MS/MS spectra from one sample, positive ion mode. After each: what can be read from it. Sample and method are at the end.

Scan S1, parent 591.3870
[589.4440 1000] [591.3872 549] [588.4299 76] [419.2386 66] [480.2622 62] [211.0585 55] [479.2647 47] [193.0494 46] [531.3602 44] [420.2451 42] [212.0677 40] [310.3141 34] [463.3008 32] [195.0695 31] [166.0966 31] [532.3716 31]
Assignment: Tentative composition C32H56NaO8+. Eluted at 651 s.

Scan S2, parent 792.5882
[184.0739 1000](C5H15NO4P+) [792.5886 261](C46H83NO7P+ (precursor)) [185.0752 115] [788.5499 85] [789.5565 70] [790.5630 57] [611.5484 47] [146.9792 30]
Assignment: A weak lead: PC O-38:6, C46H82NO7P, [M+H]+. Estimated probability 0.58. Eluted at 651 s.

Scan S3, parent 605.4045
[605.4038 1000](C33H58NaO8+ (precursor)) [225.0771 165](C11H13O5+) [493.2786 156](C25H42NaO8+) [179.0709 62](C10H11O3+) [207.0666 61](C11H11O4+) [545.3796 59](C31H54NaO6+ (loss of C2H4O2)) [433.2565 56](C23H38NaO6+) [494.2809 52] [381.1519 37](C17H26NaO8+) [161.0603 35](C10H9O2+) [321.1318 33] [197.0808 32](C10H13O4+) [226.0805 26] [151.0755 21](C9H11O2+) [377.1919 20](C19H30NaO6+) [434.2601 19] [546.3859 17] [489.3159 15](C27H46NaO6+) [495.2802 13] [382.1536 11] [133.0661 11](C9H9O+) [189.0543 11](C11H9O3+) [363.1397 11](C17H24NaO7+) [180.0728 11] [208.0686 10] [602.4393 8] [490.3256 8] [603.4386 8] [265.0698 8] [549.3361 7] [227.0812 6] [412.2775 6] [233.1300 6] [550.3425 5] [322.1371 5] [251.0910 5]
Assignment: Tentative composition C33H58NaO8+. Estimated probability 0.67. Eluted at 655 s.

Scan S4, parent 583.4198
[225.0771 1000](C11H13O5+) [299.1488 407](C15H23O6+) [411.2741 313](C23H39O6+) [161.0601 305](C10H9O2+) [281.1393 305](C15H21O5+) [179.0710 296](C10H11O3+) [207.0663 238](C11H11O4+) [197.0802 186](C10H13O4+) [151.0764 178](C9H11O2+) [189.0540 171](C11H9O3+) [133.0633 113] [226.0784 108] [412.2760 100] [208.0692 90] [180.0760 59] [300.1535 55] [337.2023 48](C19H29O5+) [163.0740 45] [264.1251 45] [135.0833 43] [467.3352 41](C27H47O6+) [282.1429 40] [227.0810 34] [441.3201 33] [338.1948 32] [319.1973 31]
Assignment: Tentative composition C33H59O8+. Another ion of the same compound would help confirm this. Estimated probability 0.59. Eluted at 656 s.

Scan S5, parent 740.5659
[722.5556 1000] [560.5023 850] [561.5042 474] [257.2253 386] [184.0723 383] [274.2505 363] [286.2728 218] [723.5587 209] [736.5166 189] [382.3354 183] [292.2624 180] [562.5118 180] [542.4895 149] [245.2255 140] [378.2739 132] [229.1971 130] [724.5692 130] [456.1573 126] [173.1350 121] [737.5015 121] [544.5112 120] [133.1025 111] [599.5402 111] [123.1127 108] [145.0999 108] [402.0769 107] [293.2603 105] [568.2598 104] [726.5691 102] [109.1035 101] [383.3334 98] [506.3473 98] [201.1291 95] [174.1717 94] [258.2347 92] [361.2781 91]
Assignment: Losses from the precursor: H2O to 722.5556, C6H12O6 to 560.5023. Tentative formulas, best first: C40H79NNaO9+, score 0.58. The first would be C40H79NO9 as [M+Na]+. Assuming C40H79NNaO9+: fragment formulas: 722.5556 C40H77NNaO8+, 599.5402 C38H72NaO3+, 560.5023 C34H67NNaO3+, 544.5112 C34H67NNaO2+, 542.4895 C34H65NNaO2+, 383.3334 C27H43O+, 382.3354 C23H44NO3+, 286.2728 C17H36NO2+, 274.2505 C17H33NNa+, 229.1971 C17H25+, 201.1291 C14H17O+, 133.1025 C10H13+. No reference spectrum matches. Eluted at 662 s.

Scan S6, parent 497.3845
[181.0506 1000](C9H9O4+) [255.1243 575](C13H19O5+) [199.0597 546](C9H11O5+) [109.0648 273](C7H9O+) [153.0553 219](C8H9O3+) [182.0542 137] [256.1262 118] [495.3441 114] [110.0701 65] [137.0604 62](C8H9O2+) [125.0600 49](C7H9O2+) [154.0571 44] [200.0678 38] [312.1951 34] [311.1788 33] [455.3151 33] [367.2521 32]
Assignment: Likely formula C29H52O6 ([M+H]+, ion C29H53O6+). Estimated probability 0.81. Eluted at 665 s.

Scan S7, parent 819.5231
[819.5256 1000](C44H76NaO12+ (precursor)) [305.1032 458](C16H17O6+) [323.1143 385](C16H19O7+) [816.5633 346] [817.5635 313] [759.5031 210](C42H72NaO10+ (loss of C2H4O2)) [277.1077 137](C15H17O5+) [259.1002 134] [760.5134 131] [184.0739 127] [283.1197 125](C14H19O6+) [647.3817 104](C34H56NaO10+) [756.5424 102] [324.1147 98] [761.5126 81](C42H74NaO10+ (loss of C2H2O2)) [306.1054 76] [703.4344 66] [241.0862 66](C15H13O3+) [644.4142 66] [379.1773 65](C20H27O7+) [287.0978 64](C9H19O10+) [704.4404 64] [261.1138 64](C15H17O4+) [700.4777 63] [231.1015 62] [265.1080 62](C14H17O5+) [260.1005 54] [295.1172 50] [707.4014 45](C36H60NaO12+) [757.5439 45] [284.1269 41] [288.0913 41] [815.5612 41] [278.1109 39] [645.4130 38] [290.1859 37]
Assignment: Likely formula C44H76O12 ([M+Na]+, ion C44H76NaO12+). Estimated probability 0.77. Eluted at 680 s.

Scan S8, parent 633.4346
[633.4318 1000](C35H62NaO8+ (precursor)) [521.3075 250](C27H46NaO8+) [523.3239 128] [522.3143 87] [409.1830 82](C19H30NaO8+) [524.3298 59] [167.0667 44] [447.2277 37] [631.4796 34] [412.2019 32] [319.2818 29] [601.8908 29] [343.9960 28] [411.1920 28] [467.2639 25] [449.2411 22] [427.2659 20](C21H40NaO7+) [630.5880 20] [223.0585 20](C9H12NaO5+) [279.2786 19]
Assignment: Tentative composition C35H62NaO8+. Estimated probability 0.51. Eluted at 683 s.

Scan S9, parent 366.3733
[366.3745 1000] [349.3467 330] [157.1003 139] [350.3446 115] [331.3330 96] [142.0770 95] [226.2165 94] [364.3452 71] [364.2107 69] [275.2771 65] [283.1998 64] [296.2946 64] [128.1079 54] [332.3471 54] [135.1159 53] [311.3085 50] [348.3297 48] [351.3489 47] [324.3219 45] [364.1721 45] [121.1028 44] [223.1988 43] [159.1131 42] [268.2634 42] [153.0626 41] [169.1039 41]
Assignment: A weak lead: FA 24:1 amide, C24H47NO, [M+H]+. Eluted at 684 s.

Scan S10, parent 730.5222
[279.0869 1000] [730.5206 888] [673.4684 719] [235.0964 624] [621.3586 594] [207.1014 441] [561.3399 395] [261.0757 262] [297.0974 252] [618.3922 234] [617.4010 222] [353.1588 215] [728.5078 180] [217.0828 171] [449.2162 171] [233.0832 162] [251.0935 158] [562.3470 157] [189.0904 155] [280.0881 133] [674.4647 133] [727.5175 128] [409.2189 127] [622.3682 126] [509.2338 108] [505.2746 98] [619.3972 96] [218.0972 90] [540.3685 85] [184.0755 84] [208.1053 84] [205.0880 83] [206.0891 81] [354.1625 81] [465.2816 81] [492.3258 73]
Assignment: Losses from the precursor: C4H8 to 674.4647. Tentative formulas, best first: C43H72NO8+, score 0.15. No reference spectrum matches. Eluted at 685 s.

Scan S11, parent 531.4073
[531.4073 1000] [345.2126 459](C18H33O4S+) [104.9998 345](C3H5O2S+) [291.1958 217](C18H27O3+) [346.2145 174] [529.4029 127] [273.1891 120](C15H29O2S+) [363.2149 99] [167.1806 98](C12H23+) [451.7879 95] [292.1979 93] [347.2219 91] [241.2199 87] [226.0737 77] [106.0023 71] [123.0123 71](C3H7O3S+) [159.0134 71] [184.1775 68] [528.3754 61] [183.1748 59](C12H23O+) [125.1405 54] [169.1960 53](C12H25+) [252.0784 51]
Assignment: Likely CCCCCCCCCCCCOC(=O)CCSCCC(=O)OCCCCCCC(O)CCCCC or a close isomer (C30H58O5S, [M+H]+). A better scan would help confirm this. Estimated probability 0.70. Eluted at 689 s.
Structure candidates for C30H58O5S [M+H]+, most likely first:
- Didodecyl 3,3'-sulphinylbispropionate, CCCCCCCCCCCCOC(=O)CC[S+]([O-])CCC(=O)OCCCCCCCCCCCC: 18%
- CCCCCCCCCCCCOC(=O)CCSCCC(=O)OCCCCCCC(O)CCCCC: 11%
- CCCCCCCCCCCCOC(=O)CCSCC(O)C(=O)OCCCCCCCCCCCC: 9%
- something else: 62%

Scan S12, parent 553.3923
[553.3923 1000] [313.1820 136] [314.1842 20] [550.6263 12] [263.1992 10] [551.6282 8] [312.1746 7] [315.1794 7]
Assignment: Likely formula C30H58O5S ([M+Na]+, ion C30H58NaO5S+). Estimated probability 0.70. Eluted at 690 s.
Structure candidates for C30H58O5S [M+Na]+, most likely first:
- Didodecyl 3,3'-sulphinylbispropionate, CCCCCCCCCCCCOC(=O)CC[S+]([O-])CCC(=O)OCCCCCCCCCCCC: 37%
- something else: 63%

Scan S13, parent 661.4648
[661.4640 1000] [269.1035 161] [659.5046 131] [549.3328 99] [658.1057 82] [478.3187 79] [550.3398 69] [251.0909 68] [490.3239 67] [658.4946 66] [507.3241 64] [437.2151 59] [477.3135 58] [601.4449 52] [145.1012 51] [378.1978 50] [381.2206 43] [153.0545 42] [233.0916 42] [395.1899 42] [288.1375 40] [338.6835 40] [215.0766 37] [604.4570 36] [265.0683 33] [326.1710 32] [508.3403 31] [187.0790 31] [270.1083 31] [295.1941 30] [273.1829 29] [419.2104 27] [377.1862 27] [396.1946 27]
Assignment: Losses from the precursor: C2H4O2 to 601.4449. Low-mass fragments fit 145.1012 C11H13+. Formula: undetermined. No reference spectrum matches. Eluted at 700 s.

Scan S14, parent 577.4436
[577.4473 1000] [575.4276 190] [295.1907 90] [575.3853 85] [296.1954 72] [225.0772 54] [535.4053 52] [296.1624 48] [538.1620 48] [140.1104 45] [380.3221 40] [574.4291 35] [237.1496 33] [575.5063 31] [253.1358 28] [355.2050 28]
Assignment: Tentative composition C35H61O6+. A better scan would help confirm this. Eluted at 706 s.

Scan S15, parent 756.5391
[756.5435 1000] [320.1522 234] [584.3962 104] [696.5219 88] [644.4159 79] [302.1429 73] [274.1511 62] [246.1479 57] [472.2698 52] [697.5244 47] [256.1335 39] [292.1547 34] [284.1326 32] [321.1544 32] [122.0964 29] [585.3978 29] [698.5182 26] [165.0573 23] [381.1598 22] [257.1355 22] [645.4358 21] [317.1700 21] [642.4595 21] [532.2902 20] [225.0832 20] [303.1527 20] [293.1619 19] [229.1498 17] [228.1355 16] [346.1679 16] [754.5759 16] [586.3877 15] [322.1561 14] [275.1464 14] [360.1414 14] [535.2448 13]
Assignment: Losses from the precursor: C2H4O2 to 696.5219. Low-mass fragments fit 122.0964 C8H12N+. Formula: undetermined. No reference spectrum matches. Eluted at 707 s.

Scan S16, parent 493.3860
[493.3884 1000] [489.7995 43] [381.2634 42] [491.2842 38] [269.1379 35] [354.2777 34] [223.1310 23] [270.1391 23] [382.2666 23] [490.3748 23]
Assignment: Tentative composition C28H54NaO5+. A better scan would help confirm this. Eluted at 708 s.

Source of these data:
Organism: Tunicata
Acquired on: Bruker Maxis qTOF
Preparation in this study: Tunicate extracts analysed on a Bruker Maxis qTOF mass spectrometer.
Sample: material: tunicate extract; setting: South Africa marine collection; method: Bruker Maxis qTOF
Project: South African Tunicate Collection
Repository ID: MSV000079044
